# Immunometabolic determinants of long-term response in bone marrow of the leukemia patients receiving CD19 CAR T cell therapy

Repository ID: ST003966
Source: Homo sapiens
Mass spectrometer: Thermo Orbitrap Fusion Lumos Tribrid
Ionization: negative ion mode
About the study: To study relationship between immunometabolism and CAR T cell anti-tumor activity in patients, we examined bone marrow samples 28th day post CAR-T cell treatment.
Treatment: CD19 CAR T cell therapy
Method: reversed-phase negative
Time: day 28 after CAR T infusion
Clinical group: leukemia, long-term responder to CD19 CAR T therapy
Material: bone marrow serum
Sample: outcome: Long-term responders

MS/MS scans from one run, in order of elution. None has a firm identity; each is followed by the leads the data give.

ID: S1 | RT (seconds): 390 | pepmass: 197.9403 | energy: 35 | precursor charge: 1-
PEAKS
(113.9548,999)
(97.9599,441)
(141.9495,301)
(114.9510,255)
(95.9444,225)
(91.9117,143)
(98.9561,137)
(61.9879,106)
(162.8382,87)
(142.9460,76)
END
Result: Likely inorganic or metal-containing ion.

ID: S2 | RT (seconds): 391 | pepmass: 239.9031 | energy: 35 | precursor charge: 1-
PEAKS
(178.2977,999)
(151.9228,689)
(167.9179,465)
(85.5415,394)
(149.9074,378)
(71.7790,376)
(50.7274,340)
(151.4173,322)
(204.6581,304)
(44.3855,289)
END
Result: Reads as iron adduct ion (FeC3H4O7S-).

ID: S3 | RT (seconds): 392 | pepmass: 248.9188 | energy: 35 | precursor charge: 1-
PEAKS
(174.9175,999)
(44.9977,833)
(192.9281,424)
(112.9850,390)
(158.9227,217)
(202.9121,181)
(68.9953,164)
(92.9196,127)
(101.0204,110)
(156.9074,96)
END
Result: Likely inorganic or metal-containing ion.

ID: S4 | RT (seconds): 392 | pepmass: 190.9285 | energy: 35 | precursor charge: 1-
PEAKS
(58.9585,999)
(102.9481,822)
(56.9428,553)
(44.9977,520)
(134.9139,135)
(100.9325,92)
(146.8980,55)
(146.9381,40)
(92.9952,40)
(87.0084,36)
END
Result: Likely inorganic or metal-containing ion.

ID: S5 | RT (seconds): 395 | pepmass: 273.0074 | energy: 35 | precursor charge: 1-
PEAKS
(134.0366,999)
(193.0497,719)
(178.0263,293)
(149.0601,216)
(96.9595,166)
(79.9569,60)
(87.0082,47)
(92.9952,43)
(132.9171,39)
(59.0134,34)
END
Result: Tentatively ferulic acid 4-sulfate, COc1cc(C=CC(=O)O)ccc1OS(=O)(=O)O (C10H10O7S, [M-H]-).
Candidates for C10H10O7S [M-H]-, with the chance of each: ferulic acid 4-sulfate, COc1cc(C=CC(=O)O)ccc1OS(=O)(=O)O (0.54) | Isoferulic acid 3-sulfate, COc1ccc(C=CC(=O)O)cc1OS(=O)(=O)O (0.09) | not listed (0.37)
Fragment ions: 193.0497 C10H9O4- loss of SO3 | 178.0263 C9H6O4-• | 149.0601 C9H9O2- loss of CO5S | 134.0366 C8H6O2-• | 96.9595 HO4S- loss of C10H8O3 | 87.0082 C3H3O3- loss of C7H6O4S

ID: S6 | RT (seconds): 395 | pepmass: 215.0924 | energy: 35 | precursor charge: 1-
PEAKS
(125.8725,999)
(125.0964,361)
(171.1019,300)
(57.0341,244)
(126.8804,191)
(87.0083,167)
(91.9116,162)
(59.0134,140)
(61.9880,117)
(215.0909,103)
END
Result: Best ion formula, uncertain: C10H15O5-. Much of the strong signal is not assigned to this ion.

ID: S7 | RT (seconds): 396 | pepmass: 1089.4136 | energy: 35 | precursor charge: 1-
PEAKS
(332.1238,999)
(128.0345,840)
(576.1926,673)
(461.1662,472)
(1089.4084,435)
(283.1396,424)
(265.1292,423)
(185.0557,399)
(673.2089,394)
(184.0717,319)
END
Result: No confident formula. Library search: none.

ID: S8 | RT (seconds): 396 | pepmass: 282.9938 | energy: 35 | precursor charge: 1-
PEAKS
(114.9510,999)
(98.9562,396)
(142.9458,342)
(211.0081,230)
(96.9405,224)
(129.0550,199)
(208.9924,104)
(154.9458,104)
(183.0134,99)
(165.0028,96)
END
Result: Losses from the precursor: C2H2O3 to 208.9924. No confident formula. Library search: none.

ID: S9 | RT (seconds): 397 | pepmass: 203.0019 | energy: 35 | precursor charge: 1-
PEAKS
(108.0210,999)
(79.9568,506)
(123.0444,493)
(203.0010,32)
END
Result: Likely formula C7H8O5S ([M-H]-, ion C7H7O5S-). Likely class: Organic sulfuric acids and derivatives. A better scan would help confirm this.
Candidates for C7H8O5S [M-H]-, with the chance of each: 2-Methoxyphenol sulfate, COc1ccccc1OS(=O)(=O)O (0.11) | 3-Methoxyphenol sulfate, COc1cccc(OS(=O)(=O)O)c1 (0.03) | not listed (0.86)
Fragment ions: 203.0010 C7H7O5S- (precursor) | 123.0444 C7H7O2- loss of SO3 | 108.0210 C6H4O2-•

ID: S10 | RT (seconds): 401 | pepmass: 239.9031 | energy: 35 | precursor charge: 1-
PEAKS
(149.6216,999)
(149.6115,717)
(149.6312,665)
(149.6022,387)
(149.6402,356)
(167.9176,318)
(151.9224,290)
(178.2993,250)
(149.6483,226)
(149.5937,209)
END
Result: Likely inorganic or metal-containing ion. A better scan would help confirm this.

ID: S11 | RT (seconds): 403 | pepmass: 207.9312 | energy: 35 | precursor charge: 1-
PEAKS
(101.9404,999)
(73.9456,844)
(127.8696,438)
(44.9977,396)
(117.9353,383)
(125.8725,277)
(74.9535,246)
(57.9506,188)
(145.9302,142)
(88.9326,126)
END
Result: Likely inorganic or metal-containing ion.

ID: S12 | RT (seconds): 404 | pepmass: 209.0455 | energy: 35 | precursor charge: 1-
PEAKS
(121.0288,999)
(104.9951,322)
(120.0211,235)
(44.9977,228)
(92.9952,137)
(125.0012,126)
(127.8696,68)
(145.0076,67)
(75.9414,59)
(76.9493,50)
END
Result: Likely formula C10H10O5 ([M-H]-, ion C10H9O5-).
Candidates for C10H10O5 [M-H]-, with the chance of each: 4-[(2-hydroxyethoxy)carbonyl]benzoic acid, O=C(O)c1ccc(C(=O)OCCO)cc1 (0.30) | 4-(methoxymethoxycarbonyl)benzoic acid, COCOC(=O)c1ccc(C(=O)O)cc1 (0.06) | not listed (0.64)
Fragment ions: 121.0288 C7H5O2- loss of C3H4O3 | 120.0211 C7H4O2-• | 44.9977 CHO2- loss of C9H8O3

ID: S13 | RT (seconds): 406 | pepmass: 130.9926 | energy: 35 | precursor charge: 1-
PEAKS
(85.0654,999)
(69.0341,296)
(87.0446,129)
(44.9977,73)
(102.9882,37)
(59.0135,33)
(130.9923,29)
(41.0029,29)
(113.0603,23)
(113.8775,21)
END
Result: No confident formula. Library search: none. The spectrum may be mixed.

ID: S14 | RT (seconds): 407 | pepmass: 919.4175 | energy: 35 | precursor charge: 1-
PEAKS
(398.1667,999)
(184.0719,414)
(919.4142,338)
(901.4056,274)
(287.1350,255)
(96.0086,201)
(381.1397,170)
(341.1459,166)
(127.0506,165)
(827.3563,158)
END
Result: No confident formula. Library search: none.

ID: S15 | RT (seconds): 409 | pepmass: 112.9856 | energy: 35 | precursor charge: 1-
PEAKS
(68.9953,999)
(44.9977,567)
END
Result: Likely Trifluoroacetic acid, O=C(O)C(F)(F)F (C2HF3O2, [M-H]-).
Candidates for C2HF3O2 [M-H]-, with the chance of each: Trifluoroacetic acid, O=C(O)C(F)(F)F (0.81) | not listed (0.19)
Fragment ions: 68.9953 CF3- loss of CO2

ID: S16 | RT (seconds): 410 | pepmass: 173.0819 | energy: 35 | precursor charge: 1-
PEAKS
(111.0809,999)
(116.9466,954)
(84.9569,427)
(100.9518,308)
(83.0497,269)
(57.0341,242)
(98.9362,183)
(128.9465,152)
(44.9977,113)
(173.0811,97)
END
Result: Likely formula C8H14O4 ([M-H]-, ion C8H13O4-). Much of the strong signal is not assigned to this ion. The spectrum may be mixed.

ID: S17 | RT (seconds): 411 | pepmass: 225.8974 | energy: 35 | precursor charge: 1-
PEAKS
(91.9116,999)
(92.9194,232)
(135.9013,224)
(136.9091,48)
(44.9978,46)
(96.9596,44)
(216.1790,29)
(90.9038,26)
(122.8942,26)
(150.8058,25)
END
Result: Likely inorganic or metal-containing ion.

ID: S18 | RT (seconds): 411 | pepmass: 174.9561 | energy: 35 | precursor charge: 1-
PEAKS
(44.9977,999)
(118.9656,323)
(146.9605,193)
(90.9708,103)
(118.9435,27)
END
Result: Likely inorganic or metal-containing ion.

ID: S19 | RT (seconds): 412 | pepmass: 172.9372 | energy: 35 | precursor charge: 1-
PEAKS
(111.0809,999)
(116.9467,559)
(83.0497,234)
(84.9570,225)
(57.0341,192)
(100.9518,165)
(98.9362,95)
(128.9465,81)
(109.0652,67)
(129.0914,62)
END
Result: Likely inorganic or metal-containing ion. A better scan would help confirm this. The spectrum may be mixed.

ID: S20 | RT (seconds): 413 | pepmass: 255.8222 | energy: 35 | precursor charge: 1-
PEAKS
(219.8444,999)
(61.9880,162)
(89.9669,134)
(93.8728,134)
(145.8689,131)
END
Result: Likely inorganic or metal-containing ion.

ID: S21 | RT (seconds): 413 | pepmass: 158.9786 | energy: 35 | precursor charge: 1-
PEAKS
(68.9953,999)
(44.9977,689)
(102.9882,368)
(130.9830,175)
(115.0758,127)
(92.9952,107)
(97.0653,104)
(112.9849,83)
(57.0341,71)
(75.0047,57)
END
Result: Reads as magnesium adduct ion (MgC4H2NO3Na-). The spectrum may be mixed.

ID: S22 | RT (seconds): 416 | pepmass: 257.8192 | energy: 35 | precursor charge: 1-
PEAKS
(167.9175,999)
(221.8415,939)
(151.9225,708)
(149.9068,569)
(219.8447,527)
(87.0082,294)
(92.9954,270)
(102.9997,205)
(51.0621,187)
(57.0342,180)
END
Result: Likely inorganic or metal-containing ion.

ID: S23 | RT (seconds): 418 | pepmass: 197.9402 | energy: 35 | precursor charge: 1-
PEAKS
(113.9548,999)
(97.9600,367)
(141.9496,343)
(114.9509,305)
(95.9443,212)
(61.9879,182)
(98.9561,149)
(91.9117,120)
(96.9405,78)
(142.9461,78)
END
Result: Likely inorganic or metal-containing ion.

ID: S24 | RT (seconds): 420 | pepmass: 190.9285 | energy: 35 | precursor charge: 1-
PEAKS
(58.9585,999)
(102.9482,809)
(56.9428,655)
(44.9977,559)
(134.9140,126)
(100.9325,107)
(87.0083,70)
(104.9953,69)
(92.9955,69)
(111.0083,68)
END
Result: Likely inorganic or metal-containing ion.

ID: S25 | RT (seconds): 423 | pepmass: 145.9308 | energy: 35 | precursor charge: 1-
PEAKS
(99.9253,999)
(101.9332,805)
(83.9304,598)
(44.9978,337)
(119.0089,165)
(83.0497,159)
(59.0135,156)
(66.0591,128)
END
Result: Likely inorganic or metal-containing ion.

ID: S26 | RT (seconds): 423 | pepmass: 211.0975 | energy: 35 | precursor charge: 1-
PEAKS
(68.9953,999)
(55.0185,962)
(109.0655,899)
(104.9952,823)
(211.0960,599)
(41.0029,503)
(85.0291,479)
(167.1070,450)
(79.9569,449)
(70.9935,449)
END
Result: Best ion formula, uncertain: C11H15O4-.
Candidates for C11H16O4 [M-H]-, with the chance of each: Methylenolactocin, C=C1C(=O)OC(CCCCC)C1C(=O)O (0.16) | Communiol H, CCC(O)C1CC(CC=CC=O)C(=O)O1 (0.12) | bicyclo[6.1.0]nonane-9,9-dicarboxylic acid, O=C(O)C1(C(=O)O)C2CCCCCCC21 (0.03) | not listed (0.69)
Fragment ions: 211.0960 C11H15O4- (precursor) | 167.1070 C10H15O2- loss of CO2 | 109.0655 C7H9O- loss of C4H6O3 | 85.0291 C4H5O2- loss of C7H10O2 | 55.0185 C3H3O- loss of C8H12O3 | 41.0029 C2HO- loss of C9H14O3

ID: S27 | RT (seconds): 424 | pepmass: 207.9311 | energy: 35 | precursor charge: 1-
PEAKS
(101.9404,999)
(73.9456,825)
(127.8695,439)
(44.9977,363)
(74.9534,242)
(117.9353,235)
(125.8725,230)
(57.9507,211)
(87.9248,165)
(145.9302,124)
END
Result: Likely inorganic or metal-containing ion.

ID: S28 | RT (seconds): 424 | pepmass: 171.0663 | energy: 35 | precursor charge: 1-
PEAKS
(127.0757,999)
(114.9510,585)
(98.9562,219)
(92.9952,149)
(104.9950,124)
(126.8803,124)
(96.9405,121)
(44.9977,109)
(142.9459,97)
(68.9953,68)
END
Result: Likely formula C8H12O4 ([M-H]-, ion C8H11O4-). Much of the strong signal is not assigned to this ion. The spectrum may be mixed.

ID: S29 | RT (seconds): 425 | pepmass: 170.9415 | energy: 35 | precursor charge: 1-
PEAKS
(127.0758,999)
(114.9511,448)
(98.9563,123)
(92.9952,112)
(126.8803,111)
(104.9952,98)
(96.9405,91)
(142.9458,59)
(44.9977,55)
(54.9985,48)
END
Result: Likely inorganic or metal-containing ion. A better scan would help confirm this. The spectrum may be mixed.

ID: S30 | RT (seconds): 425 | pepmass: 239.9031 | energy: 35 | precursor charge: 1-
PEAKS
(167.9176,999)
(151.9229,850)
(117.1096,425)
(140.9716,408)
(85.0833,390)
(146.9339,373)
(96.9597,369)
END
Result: Likely inorganic or metal-containing ion.

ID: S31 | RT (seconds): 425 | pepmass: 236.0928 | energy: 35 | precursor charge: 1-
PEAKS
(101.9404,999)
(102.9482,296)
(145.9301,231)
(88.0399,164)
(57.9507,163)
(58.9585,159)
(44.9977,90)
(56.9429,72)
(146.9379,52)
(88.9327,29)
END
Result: Likely formula C12H15NO4 ([M-H]-, ion C12H14NO4-). Much of the strong signal is not assigned to this ion. The spectrum may be mixed.

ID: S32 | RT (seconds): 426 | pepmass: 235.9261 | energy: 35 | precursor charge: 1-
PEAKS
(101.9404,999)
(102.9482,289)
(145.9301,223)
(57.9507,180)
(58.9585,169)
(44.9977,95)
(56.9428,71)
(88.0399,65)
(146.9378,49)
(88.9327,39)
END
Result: Likely inorganic or metal-containing ion.

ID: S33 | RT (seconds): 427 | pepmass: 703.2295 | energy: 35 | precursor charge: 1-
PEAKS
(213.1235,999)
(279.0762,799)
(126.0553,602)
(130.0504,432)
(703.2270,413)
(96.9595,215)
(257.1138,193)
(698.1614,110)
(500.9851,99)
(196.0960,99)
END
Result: No confident formula. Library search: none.

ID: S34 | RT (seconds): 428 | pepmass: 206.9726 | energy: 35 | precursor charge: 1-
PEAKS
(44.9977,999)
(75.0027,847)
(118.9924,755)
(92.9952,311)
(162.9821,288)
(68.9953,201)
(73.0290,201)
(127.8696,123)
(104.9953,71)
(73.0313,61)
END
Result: Losses from the precursor: CO2 to 162.9821. No confident formula. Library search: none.
